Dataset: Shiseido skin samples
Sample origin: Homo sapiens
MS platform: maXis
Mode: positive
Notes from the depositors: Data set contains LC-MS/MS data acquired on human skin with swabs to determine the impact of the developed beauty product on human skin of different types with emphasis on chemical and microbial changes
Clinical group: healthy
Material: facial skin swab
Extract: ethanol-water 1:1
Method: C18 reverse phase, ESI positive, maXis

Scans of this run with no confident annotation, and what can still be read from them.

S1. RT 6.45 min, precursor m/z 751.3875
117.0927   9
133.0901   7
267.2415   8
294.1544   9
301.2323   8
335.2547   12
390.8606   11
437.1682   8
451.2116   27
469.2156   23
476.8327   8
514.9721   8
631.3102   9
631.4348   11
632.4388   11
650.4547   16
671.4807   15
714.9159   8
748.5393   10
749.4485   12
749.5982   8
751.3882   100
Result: Fragments with one fitting formula: 117.0927 C6H13O2+. No formula scored well. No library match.

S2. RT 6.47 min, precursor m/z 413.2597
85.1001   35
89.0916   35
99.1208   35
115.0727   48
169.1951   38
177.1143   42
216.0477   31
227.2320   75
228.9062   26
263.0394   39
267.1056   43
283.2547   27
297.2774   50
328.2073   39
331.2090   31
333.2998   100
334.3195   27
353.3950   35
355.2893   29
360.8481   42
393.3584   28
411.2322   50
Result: Fragments with one fitting formula: 169.1951 C12H25+, 85.1001 C6H13+. No formula scored well. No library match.

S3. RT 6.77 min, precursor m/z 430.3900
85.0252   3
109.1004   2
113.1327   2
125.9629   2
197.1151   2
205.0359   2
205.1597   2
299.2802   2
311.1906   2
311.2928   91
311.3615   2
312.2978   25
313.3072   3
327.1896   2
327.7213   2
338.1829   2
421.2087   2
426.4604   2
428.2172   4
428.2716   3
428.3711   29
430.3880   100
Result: Best ion formula, uncertain: C25H52NO4+. (p = 0.69).
Possible structures for C25H52NO4 [M]+ (probability): bis(2-hydroxyethyl)-methyl-(2-octadecanoyloxyethyl)azanium, CCCCCCCCCCCCCCCCCC(=O)OCC[N+](C)(CCO)CCO (0.21) | other (0.79)

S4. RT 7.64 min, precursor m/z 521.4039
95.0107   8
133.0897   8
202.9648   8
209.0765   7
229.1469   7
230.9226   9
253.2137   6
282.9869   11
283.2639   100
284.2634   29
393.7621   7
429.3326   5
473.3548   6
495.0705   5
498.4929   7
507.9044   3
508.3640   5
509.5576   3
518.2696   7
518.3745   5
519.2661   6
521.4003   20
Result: Best ion formula, uncertain: C28H57O8+. (p = 0.57).
Possible structures for C28H56O8 [M+H]+ (probability): CCCCCCCCCCCCCCCC(=O)OCCOCCOCCOCCOCCOCCO (0.08) | CCCCCCCC(OC(O)COCCOCCOCCOCCOCCO)=C(C)CCCCCC (0.04) | other (0.88)

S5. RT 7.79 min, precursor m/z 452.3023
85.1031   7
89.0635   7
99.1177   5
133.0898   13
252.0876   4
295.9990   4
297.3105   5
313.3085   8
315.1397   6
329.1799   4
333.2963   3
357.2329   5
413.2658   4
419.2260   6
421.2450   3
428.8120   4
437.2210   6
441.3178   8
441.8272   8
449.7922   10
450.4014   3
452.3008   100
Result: Fragments with one fitting formula: 99.1177 C7H15+, 85.1031 C6H13+. No formula scored well. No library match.

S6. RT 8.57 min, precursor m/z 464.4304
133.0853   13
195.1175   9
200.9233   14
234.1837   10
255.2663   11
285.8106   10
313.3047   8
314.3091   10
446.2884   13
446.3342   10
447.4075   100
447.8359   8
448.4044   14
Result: Precursor loses NH3 to 447.4075. Best ion formula, uncertain: C26H58NO5+. (p = 0.59).
Possible structures for C26H54O5 [M+NH4]+ (probability): 2-[2-[2-(2-octadecoxyethoxy)ethoxy]ethoxy]ethanol, CCCCCCCCCCCCCCCCCCOCCOCCOCCOCCO (0.46) | other (0.54)
